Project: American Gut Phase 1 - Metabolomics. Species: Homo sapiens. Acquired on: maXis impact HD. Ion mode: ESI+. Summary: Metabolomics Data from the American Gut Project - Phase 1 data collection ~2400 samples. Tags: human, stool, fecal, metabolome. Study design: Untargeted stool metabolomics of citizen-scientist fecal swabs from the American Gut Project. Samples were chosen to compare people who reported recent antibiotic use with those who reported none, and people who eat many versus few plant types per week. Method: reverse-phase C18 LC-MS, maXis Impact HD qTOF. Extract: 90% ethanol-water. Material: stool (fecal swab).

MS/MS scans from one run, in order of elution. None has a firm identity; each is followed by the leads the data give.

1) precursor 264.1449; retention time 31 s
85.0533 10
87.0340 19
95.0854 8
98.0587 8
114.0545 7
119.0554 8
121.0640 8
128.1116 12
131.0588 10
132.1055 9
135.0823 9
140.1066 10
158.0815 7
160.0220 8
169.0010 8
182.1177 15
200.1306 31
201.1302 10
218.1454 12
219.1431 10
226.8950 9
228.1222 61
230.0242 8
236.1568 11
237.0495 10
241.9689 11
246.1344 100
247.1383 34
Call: Ion formula probably C11H22NO6+.
Annotated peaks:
- m/z 246.1344 C11H20NO5+
- m/z 228.1222 C11H18NO4+
- m/z 182.1177 C10H16NO2+
- m/z 158.0815 C7H12NO3+
- m/z 140.1066 C8H14NO+
- m/z 121.0640 C8H9O+
- m/z 114.0545 C5H8NO2+
- m/z 95.0854 C7H11+

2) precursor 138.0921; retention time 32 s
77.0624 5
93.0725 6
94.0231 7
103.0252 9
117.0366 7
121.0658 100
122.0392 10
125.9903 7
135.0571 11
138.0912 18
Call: The ion is C8H12NO+. A better scan would help confirm this.

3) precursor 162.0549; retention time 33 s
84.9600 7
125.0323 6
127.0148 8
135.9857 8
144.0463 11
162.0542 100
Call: Ion formula probably C9H8NO2+.

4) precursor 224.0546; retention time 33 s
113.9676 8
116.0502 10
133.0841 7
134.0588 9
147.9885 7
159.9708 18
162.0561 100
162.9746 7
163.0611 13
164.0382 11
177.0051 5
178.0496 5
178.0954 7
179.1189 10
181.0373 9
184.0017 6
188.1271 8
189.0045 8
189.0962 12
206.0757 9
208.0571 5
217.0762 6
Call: The ion is C10H10NO5+. A better scan would help confirm this.

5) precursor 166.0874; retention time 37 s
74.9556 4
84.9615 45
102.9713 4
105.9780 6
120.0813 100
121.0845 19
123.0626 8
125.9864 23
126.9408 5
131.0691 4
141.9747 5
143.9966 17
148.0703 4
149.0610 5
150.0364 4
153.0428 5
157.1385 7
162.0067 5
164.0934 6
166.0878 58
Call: Neutral losses: CH2O2 to 120.0813. Low-mass fragments fit 120.0813 C8H10N+.

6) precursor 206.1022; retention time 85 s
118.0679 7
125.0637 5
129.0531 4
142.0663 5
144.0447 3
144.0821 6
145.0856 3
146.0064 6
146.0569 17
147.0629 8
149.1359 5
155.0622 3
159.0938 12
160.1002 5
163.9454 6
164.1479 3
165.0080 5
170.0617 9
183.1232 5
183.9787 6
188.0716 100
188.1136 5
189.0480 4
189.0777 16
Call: Ion formula probably C8H16NO5+. This spectrum alone may not be enough to confirm it. Much of the strong signal is not assigned to this ion.

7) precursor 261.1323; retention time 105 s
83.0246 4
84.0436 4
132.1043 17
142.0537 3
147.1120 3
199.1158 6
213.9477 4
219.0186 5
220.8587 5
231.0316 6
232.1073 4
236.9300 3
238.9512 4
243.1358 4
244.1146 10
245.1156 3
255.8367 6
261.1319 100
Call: Low-mass fragments fit 84.0436 C4H6NO+, 83.0246 C3H3N2O+.

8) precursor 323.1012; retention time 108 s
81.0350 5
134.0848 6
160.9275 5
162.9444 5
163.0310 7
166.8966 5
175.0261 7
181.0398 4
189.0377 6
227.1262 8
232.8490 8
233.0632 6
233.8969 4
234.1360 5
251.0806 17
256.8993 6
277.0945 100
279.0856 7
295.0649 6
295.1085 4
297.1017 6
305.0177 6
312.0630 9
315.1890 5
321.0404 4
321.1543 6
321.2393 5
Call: Ion formula probably C18H15N2O4+. A better scan would help confirm this.

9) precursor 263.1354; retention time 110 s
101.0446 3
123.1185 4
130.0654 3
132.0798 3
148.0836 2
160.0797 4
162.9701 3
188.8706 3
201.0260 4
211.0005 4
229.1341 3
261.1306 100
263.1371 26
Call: Ion formula probably C12H20N2NaO3+. This ion alone may not settle the call.

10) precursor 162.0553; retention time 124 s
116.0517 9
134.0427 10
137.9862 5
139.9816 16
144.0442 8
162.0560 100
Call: The ion is C9H8NO2+. May be an in-source fragment.

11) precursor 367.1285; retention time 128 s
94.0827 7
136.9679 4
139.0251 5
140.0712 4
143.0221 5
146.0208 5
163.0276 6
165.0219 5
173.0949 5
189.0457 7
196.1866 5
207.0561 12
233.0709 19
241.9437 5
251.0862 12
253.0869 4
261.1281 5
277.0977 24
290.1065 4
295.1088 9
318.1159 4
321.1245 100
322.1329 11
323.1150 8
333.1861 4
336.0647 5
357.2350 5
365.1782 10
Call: Ion formula probably C20H19N2O5+.
Annotated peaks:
- m/z 321.1245 C19H17N2O3+
- m/z 295.1088 C17H15N2O3+
- m/z 277.0977 C17H13N2O2+
- m/z 261.1281 C19H17O+
- m/z 253.0869 C16H13O3+
- m/z 233.0709 C15H9N2O+
- m/z 207.0561 C13H7N2O+
- m/z 173.0949 C12H13O+
- m/z 140.0712 C7H10NO2+

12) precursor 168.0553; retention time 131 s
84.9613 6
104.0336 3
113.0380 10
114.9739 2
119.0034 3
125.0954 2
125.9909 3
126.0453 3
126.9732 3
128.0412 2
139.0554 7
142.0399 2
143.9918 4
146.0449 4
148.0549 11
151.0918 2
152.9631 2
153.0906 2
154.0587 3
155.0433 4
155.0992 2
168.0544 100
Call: Neutral losses: C2H2O to 126.0453. Low-mass fragments fit 113.0380 C9H5+.

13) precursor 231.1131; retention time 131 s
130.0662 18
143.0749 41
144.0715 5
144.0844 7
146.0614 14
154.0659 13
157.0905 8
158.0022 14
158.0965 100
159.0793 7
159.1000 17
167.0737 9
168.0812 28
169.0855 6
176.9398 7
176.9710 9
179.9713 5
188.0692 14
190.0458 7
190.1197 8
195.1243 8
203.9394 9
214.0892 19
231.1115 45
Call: [M+H]+ of C13H14N2O2, probably Tetrahydroharman-3-carboxylic acid, CC1NC(C(=O)O)Cc2c1[nH]c1ccccc21. Class: Harmala alkaloids. A better scan would help confirm this.
Ranked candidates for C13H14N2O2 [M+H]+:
- 0.77 Tetrahydroharman-3-carboxylic acid, CC1NC(C(=O)O)Cc2c1[nH]c1ccccc21
- 0.23 not listed
Annotated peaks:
- m/z 231.1115 precursor
- m/z 188.0692 C11H10NO2+
- m/z 168.0812 C12H10N+
- m/z 159.0793 C11H11O+
- m/z 158.0965 C11H12N+

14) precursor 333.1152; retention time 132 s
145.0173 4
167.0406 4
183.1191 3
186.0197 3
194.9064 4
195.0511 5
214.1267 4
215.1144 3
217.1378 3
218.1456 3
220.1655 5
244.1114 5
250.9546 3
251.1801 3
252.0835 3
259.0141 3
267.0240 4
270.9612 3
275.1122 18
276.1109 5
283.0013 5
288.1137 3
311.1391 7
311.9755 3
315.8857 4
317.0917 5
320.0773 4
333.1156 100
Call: Ion formula probably C12H22NaO9+. A better scan would help confirm this.

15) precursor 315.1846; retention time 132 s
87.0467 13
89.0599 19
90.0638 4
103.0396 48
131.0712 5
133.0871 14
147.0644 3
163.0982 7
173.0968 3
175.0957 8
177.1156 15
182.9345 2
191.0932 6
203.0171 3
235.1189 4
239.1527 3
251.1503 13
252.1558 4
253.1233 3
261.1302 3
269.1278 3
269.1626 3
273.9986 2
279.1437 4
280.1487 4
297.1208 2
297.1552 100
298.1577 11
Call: Likely magnesium adduct ion: MgC15H31O3S+.
